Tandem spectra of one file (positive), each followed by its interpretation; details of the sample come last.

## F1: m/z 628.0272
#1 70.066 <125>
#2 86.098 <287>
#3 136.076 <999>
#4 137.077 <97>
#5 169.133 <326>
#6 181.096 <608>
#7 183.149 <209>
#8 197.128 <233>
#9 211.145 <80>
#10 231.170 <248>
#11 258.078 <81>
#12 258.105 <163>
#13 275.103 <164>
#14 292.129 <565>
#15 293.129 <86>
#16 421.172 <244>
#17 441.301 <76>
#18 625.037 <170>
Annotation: By mass alone: 136.076 C8H10NO+. RT 4.4 min.

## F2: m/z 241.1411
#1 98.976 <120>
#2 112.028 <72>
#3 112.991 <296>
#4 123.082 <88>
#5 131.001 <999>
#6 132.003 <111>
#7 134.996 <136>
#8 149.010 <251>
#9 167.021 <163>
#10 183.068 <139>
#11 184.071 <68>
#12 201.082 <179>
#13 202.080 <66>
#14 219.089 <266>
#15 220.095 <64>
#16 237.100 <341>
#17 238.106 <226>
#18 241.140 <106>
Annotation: The ion is C11H22NaO4+. This ion alone may not settle the call. Much of the strong signal is not assigned to this ion. RT 4.7 min.

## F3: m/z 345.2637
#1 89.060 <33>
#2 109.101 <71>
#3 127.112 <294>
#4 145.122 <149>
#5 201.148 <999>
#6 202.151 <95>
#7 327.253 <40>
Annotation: Tentative composition C19H37O5+. RT 7.7 min.
Assigned peaks: 201.148 C11H21O3+ | 145.122 C8H17O2+ | 127.112 C8H15O+ | 109.101 C8H13+

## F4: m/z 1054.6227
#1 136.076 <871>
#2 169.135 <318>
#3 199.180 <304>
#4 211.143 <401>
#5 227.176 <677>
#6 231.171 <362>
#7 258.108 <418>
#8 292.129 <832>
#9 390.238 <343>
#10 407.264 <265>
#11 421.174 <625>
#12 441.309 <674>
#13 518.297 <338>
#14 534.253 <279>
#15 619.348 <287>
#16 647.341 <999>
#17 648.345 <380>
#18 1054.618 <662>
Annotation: By mass alone: 136.076 C8H10NO+. RT 4.6 min.

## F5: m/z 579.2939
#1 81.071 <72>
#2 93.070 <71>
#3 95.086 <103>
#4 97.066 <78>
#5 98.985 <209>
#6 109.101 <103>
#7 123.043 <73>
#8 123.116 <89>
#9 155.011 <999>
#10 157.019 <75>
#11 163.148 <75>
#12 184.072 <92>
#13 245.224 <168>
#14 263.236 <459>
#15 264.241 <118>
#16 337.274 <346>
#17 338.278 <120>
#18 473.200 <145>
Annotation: Tentative composition C27H48O11P+. Estimated probability 0.80. RT 6.2 min.
Assigned peaks: 337.274 C21H37O3+ | 163.148 C12H19+ | 155.011 C3H8O5P+ | 109.101 C8H13+ | 98.985 H4O4P+ | 97.066 C6H9O+ | 95.086 C7H11+ | 93.070 C7H9+ | 81.071 C6H9+

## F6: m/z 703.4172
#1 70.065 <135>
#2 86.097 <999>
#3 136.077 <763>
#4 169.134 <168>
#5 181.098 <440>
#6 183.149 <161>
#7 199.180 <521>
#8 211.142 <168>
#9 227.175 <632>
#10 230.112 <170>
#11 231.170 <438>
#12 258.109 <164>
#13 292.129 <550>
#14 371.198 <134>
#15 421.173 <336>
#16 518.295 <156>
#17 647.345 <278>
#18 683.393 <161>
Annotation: By mass alone: 169.134 C9H17N2O+, 86.097 C5H12N+, 70.065 C4H8N+. RT 4.5 min.

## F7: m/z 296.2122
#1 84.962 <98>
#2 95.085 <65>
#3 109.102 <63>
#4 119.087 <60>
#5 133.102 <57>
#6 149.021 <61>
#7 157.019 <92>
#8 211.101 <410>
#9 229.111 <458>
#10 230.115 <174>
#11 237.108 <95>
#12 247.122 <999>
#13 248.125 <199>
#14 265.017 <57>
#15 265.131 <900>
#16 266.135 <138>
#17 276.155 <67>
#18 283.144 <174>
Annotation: By mass alone: 109.102 C8H13+, 95.085 C7H11+. RT 6.1 min.

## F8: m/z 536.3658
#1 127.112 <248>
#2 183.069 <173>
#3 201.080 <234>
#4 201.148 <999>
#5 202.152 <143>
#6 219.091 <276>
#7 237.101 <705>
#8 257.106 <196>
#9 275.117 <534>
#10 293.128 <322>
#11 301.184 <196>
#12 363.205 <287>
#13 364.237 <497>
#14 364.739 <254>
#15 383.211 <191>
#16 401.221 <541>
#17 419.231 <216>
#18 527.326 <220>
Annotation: By mass alone: 127.112 C8H15O+. RT 7.6 min.

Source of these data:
Organism: Homo sapiens
MS platform: maXis
Study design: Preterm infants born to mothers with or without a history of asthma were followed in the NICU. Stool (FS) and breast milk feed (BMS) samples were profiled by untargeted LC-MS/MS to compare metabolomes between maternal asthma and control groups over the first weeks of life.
This injection: clinical group: preterm infant; method: C18 RP-UHPLC, positive mode, Bruker maXis; material: milk feed
Project: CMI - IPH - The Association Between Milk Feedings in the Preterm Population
